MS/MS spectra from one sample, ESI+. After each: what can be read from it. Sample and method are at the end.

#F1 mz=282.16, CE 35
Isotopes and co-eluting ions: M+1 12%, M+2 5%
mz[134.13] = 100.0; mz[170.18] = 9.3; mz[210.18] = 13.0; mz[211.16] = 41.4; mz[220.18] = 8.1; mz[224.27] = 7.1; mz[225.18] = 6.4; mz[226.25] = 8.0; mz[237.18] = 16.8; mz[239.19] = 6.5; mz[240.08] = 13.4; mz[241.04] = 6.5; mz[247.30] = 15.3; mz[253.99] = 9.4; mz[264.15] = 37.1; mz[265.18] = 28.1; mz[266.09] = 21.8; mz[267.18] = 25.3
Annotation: Ion formula probably C11H24NO7+. This spectrum alone may not be enough to confirm it. RT = 585 s

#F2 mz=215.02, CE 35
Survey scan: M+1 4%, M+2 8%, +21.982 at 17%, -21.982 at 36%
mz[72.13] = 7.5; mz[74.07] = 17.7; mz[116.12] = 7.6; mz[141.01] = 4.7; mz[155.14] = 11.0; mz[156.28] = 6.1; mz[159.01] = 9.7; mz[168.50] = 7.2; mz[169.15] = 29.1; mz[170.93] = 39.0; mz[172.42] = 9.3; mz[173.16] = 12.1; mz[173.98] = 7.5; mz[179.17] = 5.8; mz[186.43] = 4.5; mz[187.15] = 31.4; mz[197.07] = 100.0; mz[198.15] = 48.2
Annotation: Ion formula probably C6H8NaO7+. This spectrum alone may not be enough to confirm it. RT = 587 s

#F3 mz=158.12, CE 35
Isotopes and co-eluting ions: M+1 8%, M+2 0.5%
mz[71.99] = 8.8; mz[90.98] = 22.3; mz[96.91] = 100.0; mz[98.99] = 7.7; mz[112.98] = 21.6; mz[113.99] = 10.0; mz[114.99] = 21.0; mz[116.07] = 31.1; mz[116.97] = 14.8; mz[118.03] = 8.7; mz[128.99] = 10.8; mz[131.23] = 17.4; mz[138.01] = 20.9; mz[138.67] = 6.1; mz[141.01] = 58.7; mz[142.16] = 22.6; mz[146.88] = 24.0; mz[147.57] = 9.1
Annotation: Ion formula probably C8H16NO2+. This spectrum alone may not be enough to confirm it. RT = 585 s

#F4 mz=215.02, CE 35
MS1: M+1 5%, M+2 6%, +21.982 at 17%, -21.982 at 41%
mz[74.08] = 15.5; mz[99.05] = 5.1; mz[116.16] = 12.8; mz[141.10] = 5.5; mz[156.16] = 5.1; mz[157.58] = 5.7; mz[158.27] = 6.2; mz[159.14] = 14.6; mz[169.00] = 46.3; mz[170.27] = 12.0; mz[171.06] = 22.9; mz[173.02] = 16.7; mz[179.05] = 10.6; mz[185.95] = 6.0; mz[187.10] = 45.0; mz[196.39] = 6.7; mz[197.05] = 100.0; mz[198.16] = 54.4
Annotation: Ion formula probably C6H8NaO7+. This spectrum alone may not be enough to confirm it. RT = 589 s

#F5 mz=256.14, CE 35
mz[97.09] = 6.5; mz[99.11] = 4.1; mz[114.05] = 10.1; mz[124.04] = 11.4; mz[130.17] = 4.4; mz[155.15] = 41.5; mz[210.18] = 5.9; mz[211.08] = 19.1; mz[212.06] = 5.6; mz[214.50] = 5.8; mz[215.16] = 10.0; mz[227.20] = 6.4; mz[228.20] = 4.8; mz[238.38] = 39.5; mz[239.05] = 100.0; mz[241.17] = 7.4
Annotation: Ion formula probably C9H22NO7+. This spectrum alone may not be enough to confirm it. The spectrum may be mixed. RT = 600 s

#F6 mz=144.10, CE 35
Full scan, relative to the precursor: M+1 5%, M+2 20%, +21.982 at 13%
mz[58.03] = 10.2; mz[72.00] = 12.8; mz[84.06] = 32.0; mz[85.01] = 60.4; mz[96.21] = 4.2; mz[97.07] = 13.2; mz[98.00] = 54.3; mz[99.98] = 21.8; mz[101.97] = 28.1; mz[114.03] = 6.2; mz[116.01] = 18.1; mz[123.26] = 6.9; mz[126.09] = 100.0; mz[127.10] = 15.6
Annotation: Ion formula probably C7H14NO2+. This spectrum alone may not be enough to confirm it. RT = 594 s

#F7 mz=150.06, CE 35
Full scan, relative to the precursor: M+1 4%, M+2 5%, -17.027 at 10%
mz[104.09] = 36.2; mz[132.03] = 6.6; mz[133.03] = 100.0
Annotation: Ion formula probably C5H12NO2S+. This spectrum alone may not be enough to confirm it. RT = 580 s

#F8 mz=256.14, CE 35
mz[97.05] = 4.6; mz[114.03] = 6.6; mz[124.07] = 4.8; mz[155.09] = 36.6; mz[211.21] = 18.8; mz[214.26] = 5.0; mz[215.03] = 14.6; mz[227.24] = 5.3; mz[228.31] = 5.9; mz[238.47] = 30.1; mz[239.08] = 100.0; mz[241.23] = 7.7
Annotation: Ion formula probably C9H22NO7+. This spectrum alone may not be enough to confirm it. The spectrum may be mixed. RT = 593 s

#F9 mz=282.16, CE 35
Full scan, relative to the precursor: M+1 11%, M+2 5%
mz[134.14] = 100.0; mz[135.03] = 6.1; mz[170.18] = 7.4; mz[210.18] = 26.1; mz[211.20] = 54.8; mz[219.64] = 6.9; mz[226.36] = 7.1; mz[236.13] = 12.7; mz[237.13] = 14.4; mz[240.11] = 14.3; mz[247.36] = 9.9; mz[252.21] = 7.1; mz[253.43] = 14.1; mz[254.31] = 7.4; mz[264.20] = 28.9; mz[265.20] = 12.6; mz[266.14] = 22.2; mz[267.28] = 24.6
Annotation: Ion formula probably C11H24NO7+. This spectrum alone may not be enough to confirm it. RT = 589 s

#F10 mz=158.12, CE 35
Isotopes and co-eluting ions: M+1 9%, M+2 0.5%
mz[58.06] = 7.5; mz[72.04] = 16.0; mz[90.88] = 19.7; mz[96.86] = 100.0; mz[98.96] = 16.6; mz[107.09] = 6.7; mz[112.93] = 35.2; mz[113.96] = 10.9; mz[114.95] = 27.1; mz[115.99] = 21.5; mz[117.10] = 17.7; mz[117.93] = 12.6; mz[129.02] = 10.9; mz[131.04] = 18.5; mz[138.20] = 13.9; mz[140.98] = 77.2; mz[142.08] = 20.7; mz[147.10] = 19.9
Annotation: Ion formula probably C8H16NO2+. This spectrum alone may not be enough to confirm it. RT = 580 s

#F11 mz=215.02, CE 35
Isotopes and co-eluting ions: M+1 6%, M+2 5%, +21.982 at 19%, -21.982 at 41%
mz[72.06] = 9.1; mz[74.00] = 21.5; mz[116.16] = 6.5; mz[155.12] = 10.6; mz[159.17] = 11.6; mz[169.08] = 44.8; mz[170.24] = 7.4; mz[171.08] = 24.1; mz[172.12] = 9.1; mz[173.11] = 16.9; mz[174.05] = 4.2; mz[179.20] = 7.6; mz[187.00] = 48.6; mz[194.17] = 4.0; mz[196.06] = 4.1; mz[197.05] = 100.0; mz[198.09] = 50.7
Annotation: Ion formula probably C6H8NaO7+. This spectrum alone may not be enough to confirm it. RT = 591 s

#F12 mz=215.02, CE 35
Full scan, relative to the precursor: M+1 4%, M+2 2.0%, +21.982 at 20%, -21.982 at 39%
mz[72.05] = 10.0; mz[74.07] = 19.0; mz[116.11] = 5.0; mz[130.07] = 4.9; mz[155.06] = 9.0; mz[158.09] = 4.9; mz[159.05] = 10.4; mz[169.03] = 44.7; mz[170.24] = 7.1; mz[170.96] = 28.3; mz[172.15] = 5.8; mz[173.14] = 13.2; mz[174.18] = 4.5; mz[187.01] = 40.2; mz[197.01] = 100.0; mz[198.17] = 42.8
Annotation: Ion formula probably C6H8NaO7+. This spectrum alone may not be enough to confirm it. RT = 595 s

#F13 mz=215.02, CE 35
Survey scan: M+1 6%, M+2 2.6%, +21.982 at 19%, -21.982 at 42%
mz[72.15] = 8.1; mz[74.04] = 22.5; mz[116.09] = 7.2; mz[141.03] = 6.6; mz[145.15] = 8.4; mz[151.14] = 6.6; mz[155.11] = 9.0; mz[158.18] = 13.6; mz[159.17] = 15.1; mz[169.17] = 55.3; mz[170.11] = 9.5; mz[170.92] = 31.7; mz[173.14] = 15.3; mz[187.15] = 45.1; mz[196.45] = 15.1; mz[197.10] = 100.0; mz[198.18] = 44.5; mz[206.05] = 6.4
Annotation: Ion formula probably C6H8NaO7+. This spectrum alone may not be enough to confirm it. RT = 602 s

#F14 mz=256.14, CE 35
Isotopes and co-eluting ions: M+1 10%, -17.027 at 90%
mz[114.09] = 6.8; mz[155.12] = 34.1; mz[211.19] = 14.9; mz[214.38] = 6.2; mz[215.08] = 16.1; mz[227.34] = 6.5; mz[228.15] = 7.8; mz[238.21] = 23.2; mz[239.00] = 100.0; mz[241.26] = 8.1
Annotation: Ion formula probably C9H22NO7+. This spectrum alone may not be enough to confirm it. RT = 587 s

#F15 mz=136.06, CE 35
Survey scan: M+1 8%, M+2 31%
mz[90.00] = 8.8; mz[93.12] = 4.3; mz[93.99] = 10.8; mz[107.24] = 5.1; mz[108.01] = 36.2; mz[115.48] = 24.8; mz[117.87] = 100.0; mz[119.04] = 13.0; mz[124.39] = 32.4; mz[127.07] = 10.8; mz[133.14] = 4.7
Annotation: Ion formula probably C5H6N5+. This spectrum alone may not be enough to confirm it. RT = 582 s

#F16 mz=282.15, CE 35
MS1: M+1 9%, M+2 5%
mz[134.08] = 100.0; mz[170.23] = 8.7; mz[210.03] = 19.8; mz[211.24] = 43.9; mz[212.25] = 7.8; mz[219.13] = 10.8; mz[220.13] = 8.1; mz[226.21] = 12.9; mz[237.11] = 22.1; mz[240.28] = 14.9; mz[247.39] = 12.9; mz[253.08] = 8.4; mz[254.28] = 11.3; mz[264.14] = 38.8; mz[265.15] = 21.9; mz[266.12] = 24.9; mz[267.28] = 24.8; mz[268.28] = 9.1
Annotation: Ion formula probably C11H24NO7+. This spectrum alone may not be enough to confirm it. RT = 592 s

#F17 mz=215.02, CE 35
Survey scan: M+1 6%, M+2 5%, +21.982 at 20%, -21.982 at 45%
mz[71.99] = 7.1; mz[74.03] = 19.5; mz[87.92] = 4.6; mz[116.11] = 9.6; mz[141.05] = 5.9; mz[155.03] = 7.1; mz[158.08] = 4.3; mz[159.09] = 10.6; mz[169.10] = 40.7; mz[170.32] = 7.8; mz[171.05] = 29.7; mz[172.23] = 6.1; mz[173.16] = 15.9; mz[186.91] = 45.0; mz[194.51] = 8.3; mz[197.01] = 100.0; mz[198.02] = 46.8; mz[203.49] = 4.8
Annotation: Ion formula probably C6H8NaO7+. This spectrum alone may not be enough to confirm it. RT = 593 s

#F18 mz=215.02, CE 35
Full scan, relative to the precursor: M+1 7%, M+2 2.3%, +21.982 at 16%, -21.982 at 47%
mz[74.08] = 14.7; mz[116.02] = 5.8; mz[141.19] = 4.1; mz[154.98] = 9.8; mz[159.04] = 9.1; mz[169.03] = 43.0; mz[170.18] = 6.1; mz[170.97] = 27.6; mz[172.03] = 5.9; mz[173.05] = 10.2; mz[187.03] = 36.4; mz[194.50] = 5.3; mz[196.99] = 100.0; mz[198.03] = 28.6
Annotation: Ion formula probably C6H8NaO7+. This spectrum alone may not be enough to confirm it. RT = 600 s

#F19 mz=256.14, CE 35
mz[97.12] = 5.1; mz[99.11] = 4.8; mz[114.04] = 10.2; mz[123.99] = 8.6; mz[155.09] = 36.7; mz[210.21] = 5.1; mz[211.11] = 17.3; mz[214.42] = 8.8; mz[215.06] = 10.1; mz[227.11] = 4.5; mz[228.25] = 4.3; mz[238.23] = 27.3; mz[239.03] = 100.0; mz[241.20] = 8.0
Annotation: Ion formula probably C9H22NO7+. This spectrum alone may not be enough to confirm it. The spectrum may be mixed. RT = 598 s

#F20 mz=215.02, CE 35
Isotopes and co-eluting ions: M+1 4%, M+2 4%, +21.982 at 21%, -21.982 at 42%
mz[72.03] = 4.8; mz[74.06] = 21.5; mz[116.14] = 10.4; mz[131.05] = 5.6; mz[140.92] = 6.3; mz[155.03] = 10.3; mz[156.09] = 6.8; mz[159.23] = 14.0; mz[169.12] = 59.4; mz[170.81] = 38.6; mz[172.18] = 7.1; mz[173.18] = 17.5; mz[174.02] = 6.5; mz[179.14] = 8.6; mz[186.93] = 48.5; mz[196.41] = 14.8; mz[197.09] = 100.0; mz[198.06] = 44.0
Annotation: Ion formula probably C6H8NaO7+. This spectrum alone may not be enough to confirm it. RT = 598 s

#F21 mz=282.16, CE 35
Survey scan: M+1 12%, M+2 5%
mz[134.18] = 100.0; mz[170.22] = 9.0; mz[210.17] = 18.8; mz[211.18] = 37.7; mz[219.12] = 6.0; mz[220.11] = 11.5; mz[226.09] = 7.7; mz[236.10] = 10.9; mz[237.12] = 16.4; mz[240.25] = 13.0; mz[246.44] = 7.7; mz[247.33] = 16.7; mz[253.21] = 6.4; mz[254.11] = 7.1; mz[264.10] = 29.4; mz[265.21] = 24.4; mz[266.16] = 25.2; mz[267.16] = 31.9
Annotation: Ion formula probably C11H24NO7+. This spectrum alone may not be enough to confirm it. RT = 586 s

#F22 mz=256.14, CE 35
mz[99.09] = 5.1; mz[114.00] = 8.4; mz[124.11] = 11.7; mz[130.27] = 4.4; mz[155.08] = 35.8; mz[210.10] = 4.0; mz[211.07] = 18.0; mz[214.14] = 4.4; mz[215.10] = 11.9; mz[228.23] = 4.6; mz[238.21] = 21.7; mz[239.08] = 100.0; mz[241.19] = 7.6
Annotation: Ion formula probably C9H22NO7+. This spectrum alone may not be enough to confirm it. The spectrum may be mixed. RT = 603 s

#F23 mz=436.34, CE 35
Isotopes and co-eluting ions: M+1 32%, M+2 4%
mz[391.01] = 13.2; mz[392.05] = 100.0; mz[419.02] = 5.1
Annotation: Ion formula probably C26H46NO4+. This spectrum alone may not be enough to confirm it. RT = 598 s

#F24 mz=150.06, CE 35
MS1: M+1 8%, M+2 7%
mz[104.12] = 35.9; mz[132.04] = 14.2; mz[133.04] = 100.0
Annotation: Ion formula probably C5H12NO2S+. This spectrum alone may not be enough to confirm it. RT = 583 s

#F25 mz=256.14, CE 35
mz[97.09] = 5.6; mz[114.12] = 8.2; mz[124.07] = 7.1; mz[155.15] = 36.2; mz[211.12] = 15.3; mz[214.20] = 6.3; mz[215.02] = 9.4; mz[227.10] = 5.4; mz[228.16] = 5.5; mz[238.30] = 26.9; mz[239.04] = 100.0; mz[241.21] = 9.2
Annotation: Ion formula probably C9H22NO7+. This spectrum alone may not be enough to confirm it. The spectrum may be mixed. RT = 596 s

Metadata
Listed for the study as a whole: Medicago truncatula, blank sample
Instrument: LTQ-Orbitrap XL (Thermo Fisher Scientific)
Sample: treatment: Unlabeled; organism: Medicago truncatula; tissue: shoot; cultivar: Jemalong A17
Data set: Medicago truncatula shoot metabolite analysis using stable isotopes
